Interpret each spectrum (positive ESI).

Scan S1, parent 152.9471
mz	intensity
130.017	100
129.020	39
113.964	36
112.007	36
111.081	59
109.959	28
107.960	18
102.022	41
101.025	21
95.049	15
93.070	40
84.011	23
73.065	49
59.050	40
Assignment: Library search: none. No confident formula. RT 130 s.

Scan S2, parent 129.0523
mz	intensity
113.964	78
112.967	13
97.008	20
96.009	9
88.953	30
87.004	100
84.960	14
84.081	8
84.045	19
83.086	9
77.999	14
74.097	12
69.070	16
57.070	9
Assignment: The ion is C4H10NaO3+. Another ion of the same compound would help confirm this. Much of the strong signal is not assigned to this ion. RT 131 s.

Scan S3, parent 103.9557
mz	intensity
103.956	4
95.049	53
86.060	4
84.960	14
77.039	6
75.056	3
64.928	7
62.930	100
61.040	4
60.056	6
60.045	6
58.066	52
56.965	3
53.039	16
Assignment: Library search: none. No confident formula. RT 133 s.

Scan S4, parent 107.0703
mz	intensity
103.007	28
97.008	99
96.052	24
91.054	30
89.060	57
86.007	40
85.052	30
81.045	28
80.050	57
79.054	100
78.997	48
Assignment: C4H11O3+; most likely C4H10O3 as [M+H]+. No structure assigned. Much of the strong signal is not assigned to this ion. RT 133 s.

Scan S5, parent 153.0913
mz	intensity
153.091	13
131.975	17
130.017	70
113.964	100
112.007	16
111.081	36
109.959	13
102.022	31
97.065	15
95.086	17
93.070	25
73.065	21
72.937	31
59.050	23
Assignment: C9H13O2+; most likely C9H12O2 as [M+H]+. No structure assigned. Much of the strong signal is not assigned to this ion. RT 134 s.

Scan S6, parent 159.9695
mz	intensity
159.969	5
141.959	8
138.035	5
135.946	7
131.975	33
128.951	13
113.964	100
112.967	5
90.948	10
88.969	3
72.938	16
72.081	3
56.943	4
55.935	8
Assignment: Likely inorganic or metal-containing ion. RT 134 s.

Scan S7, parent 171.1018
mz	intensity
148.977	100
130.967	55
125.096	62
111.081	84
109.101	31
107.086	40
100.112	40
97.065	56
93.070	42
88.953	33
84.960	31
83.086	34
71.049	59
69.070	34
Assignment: C9H15O3+; most likely C9H14O3 as [M+H]+. No structure assigned. RT 140 s.
Peaks: m/z 125.096 C8H13O+; m/z 111.081 C7H11O+; m/z 109.101 C8H13+; m/z 107.086 C8H11+; m/z 97.065 C6H9O+; m/z 93.070 C7H9+; m/z 83.086 C6H11+; m/z 71.049 C4H7O+; m/z 69.070 C5H9+

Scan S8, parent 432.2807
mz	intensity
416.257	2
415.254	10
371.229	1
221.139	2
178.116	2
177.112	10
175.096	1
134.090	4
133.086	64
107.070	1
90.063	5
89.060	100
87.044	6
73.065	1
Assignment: [M+NH4]+ of C18H38O10, probably Nonaethylene glycol, OCCOCCOCCOCCOCCOCCOCCOCCOCCO. Likely class: Organooxygen compounds. RT 141 s.
Peaks: m/z 415.254 C18H39O10+; m/z 177.112 C8H17O4+; m/z 133.086 C6H13O3+; m/z 89.060 C4H9O2+; m/z 87.044 C4H7O2+
Structure candidates for C18H38O10 [M+NH4]+, most likely first: Nonaethylene glycol, OCCOCCOCCOCCOCCOCCOCCOCCOCCO (88%); other (12%)

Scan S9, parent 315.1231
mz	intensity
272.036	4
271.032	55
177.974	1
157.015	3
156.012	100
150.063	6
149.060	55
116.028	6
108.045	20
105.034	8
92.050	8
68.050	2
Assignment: The ion is C18H19O5+. This scan alone may not settle the call. Much of the strong signal is not assigned to this ion. RT 142 s.

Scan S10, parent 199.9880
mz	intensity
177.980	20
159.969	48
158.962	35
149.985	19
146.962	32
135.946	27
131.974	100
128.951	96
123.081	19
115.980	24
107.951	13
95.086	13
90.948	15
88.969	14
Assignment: Likely inorganic or metal-containing ion. RT 143 s.

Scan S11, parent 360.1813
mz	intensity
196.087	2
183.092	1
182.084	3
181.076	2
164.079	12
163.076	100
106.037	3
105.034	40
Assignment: Tentatively Di(propylene glycol) dibenzoate, CC(COCC(C)OC(=O)c1ccccc1)OC(=O)c1ccccc1 (C20H22O5, [M+NH4]+). Likely class: Benzene and substituted derivatives. RT 143 s.
Peaks: m/z 163.076 C10H11O2+; m/z 105.034 C7H5O+
Structure candidates for C20H22O5 [M+NH4]+, most likely first: Di(propylene glycol) dibenzoate, CC(COCC(C)OC(=O)c1ccccc1)OC(=O)c1ccccc1 (63%); 2-(2-benzoyloxypropoxy)propyl benzoate, CC(COC(=O)c1ccccc1)OCC(C)OC(=O)c1ccccc1 (14%); 2-(1-benzoyloxypropan-2-yloxy)propyl benzoate, CC(COC(=O)c1ccccc1)OC(C)COC(=O)c1ccccc1 (6%); 3-(3-benzoyloxypropoxy)propyl benzoate, O=C(OCCCOCCCOC(=O)c1ccccc1)c1ccccc1 (4%); other (13%)

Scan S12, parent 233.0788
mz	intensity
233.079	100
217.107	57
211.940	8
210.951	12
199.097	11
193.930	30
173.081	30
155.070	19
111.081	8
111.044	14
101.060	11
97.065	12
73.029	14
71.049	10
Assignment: Best ion formula, uncertain: C11H14NaO4+. This spectrum alone may not be enough to confirm it. RT 147 s.

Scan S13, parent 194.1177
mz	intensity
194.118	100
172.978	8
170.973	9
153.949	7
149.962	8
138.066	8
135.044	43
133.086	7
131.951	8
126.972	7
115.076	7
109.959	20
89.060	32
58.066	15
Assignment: Best ion formula, uncertain: C11H16NO2+. RT 149 s.
Peaks: m/z 194.118 C11H16NO2+ precursor; m/z 135.044 C8H7O2+; m/z 115.076 C6H11O2+; m/z 58.066 C3H8N+
Structure candidates for C11H16NO2 [M]+, most likely first: (4-carboxyphenyl)methyl-trimethylazanium, C[N+](C)(C)Cc1ccc(C(=O)O)cc1 (26%); (3-carboxyphenyl)methyl-trimethylazanium, C[N+](C)(C)Cc1cccc(C(=O)O)c1 (3%); other (71%)

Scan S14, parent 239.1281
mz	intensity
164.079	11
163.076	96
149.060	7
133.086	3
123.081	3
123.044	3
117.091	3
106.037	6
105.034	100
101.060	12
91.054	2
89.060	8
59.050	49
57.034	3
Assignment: Best ion formula, uncertain: C13H19O4+. RT 151 s.
Peaks: m/z 163.076 C10H11O2+; m/z 149.060 C9H9O2+; m/z 105.034 C7H5O+; m/z 101.060 C5H9O2+; m/z 89.060 C4H9O2+; m/z 59.050 C3H7O+

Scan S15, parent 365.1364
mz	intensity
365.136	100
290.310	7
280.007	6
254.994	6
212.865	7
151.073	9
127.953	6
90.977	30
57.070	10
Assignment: Best ion formula, uncertain: C20H22NaO5+. Another ion of the same compound would help confirm this. RT 153 s.

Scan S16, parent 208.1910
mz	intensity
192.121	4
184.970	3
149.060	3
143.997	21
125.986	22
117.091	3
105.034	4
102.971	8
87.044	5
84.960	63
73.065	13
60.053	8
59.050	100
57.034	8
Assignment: C10H26NO3+; most likely C10H22O3 as [M+NH4]+. No structure assigned. Likely class: Organooxygen compounds. RT 153 s.
Peaks: m/z 87.044 C4H7O2+; m/z 73.065 C4H9O+; m/z 59.050 C3H7O+; m/z 57.034 C3H5O+
Structure candidates for C10H22O3 [M+NH4]+, most likely first: 1-(1-butoxypropan-2-yloxy)propan-2-ol, CCCCOCC(C)OCC(C)O (13%); CCCCOCCCOCCOC (in silico) (13%); other (74%)

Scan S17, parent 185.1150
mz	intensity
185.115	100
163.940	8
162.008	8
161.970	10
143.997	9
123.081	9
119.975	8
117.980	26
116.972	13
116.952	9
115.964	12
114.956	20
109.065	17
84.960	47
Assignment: Likely inorganic or metal-containing ion. This scan alone may not settle the call. RT 154 s.

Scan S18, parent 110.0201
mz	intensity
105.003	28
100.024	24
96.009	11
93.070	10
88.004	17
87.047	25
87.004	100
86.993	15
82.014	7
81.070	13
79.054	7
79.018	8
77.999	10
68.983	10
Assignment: Probably not a sample metabolite as such: magnesium adduct ion, MgC2H4N3O+. RT 154 s.

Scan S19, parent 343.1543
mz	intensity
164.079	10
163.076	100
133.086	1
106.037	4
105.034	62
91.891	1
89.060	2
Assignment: Tentatively Di(propylene glycol) dibenzoate, CC(COCC(C)OC(=O)c1ccccc1)OC(=O)c1ccccc1 (C20H22O5, [M+H]+). Likely class: Benzene and substituted derivatives. RT 156 s.
Peaks: m/z 163.076 C10H11O2+; m/z 105.034 C7H5O+
Structure candidates for C20H22O5 [M+H]+, most likely first: Di(propylene glycol) dibenzoate, CC(COCC(C)OC(=O)c1ccccc1)OC(=O)c1ccccc1 (61%); 2-(2-benzoyloxypropoxy)propyl benzoate, CC(COC(=O)c1ccccc1)OCC(C)OC(=O)c1ccccc1 (11%); 3-(3-benzoyloxypropoxy)propyl benzoate, O=C(OCCCOCCCOC(=O)c1ccccc1)c1ccccc1 (10%); 2-(1-benzoyloxypropan-2-yloxy)propyl benzoate, CC(COC(=O)c1ccccc1)OC(C)COC(=O)c1ccccc1 (9%); other (9%)

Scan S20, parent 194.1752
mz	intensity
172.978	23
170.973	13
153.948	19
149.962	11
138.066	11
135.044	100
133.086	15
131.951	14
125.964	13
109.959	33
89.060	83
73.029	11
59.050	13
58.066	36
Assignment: Best ion formula, uncertain: C9H24NO3+. This spectrum alone may not be enough to confirm it. RT 156 s.

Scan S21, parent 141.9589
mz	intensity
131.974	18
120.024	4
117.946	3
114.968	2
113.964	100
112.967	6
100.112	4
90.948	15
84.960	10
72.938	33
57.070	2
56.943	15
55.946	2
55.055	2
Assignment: Likely inorganic or metal-containing ion. RT 157 s.

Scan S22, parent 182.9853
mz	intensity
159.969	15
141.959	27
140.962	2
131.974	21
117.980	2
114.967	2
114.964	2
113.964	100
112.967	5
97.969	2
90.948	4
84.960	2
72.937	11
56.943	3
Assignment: Likely inorganic or metal-containing ion. RT 160 s.

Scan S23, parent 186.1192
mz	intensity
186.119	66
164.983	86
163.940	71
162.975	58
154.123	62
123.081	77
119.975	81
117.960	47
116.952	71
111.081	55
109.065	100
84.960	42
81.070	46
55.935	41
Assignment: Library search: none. No confident formula. RT 164 s.

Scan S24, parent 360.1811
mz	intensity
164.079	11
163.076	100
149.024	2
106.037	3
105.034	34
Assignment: Tentatively Di(propylene glycol) dibenzoate, CC(COCC(C)OC(=O)c1ccccc1)OC(=O)c1ccccc1 (C20H22O5, [M+NH4]+). Likely class: Benzene and substituted derivatives. RT 164 s.
Peaks: m/z 163.076 C10H11O2+; m/z 105.034 C7H5O+
Structure candidates for C20H22O5 [M+NH4]+, most likely first: Di(propylene glycol) dibenzoate, CC(COCC(C)OC(=O)c1ccccc1)OC(=O)c1ccccc1 (63%); 2-(2-benzoyloxypropoxy)propyl benzoate, CC(COC(=O)c1ccccc1)OCC(C)OC(=O)c1ccccc1 (14%); 2-(1-benzoyloxypropan-2-yloxy)propyl benzoate, CC(COC(=O)c1ccccc1)OC(C)COC(=O)c1ccccc1 (6%); 3-(3-benzoyloxypropoxy)propyl benzoate, O=C(OCCCOCCCOC(=O)c1ccccc1)c1ccccc1 (4%); other (13%)

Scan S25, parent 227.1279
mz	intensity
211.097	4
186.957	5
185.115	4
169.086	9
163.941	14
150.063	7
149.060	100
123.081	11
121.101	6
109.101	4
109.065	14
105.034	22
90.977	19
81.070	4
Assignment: C12H19O4+; most likely C12H18O4 as [M+H]+. No structure assigned. RT 165 s.
Peaks: m/z 169.086 C9H13O3+; m/z 149.060 C9H9O2+; m/z 123.081 C8H11O+; m/z 121.101 C9H13+; m/z 109.065 C7H9O+; m/z 105.034 C7H5O+; m/z 81.070 C6H9+

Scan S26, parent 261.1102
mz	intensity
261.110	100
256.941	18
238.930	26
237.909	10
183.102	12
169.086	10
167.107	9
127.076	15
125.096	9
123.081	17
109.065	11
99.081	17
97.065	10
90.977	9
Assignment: C13H18NaO4+; most likely C13H18O4 as [M+Na]+. No structure assigned. Likely class: Benzene and substituted derivatives. Another ion of the same compound would help confirm this. RT 166 s.
Peaks: m/z 261.110 C13H18NaO4+ precursor; m/z 183.102 C10H15O3+; m/z 169.086 C9H13O3+; m/z 167.107 C10H15O2+; m/z 127.076 C7H11O2+; m/z 125.096 C8H13O+; m/z 123.081 C8H11O+; m/z 109.065 C7H9O+; m/z 99.081 C6H11O+; m/z 97.065 C6H9O+

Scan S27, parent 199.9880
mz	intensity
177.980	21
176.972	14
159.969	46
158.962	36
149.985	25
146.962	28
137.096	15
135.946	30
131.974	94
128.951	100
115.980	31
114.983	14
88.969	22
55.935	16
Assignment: Likely inorganic or metal-containing ion. RT 168 s.

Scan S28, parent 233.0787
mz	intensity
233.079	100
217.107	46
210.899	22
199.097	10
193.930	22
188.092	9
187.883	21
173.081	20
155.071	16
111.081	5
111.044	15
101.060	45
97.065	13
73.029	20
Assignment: The ion is C11H14NaO4+. Another ion of the same compound would help confirm this. RT 168 s.

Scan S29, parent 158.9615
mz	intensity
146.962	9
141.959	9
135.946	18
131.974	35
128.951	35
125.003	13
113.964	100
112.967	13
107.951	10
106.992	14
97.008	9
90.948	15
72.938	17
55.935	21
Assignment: Likely inorganic or metal-containing ion. RT 169 s.

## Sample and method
Mass spectrometer: Q Exactive
Run details: method: C18 positive mode DDA Q Exactive; run type: pooled QC
Dataset: Maternal Infant Mouse Antibiotics
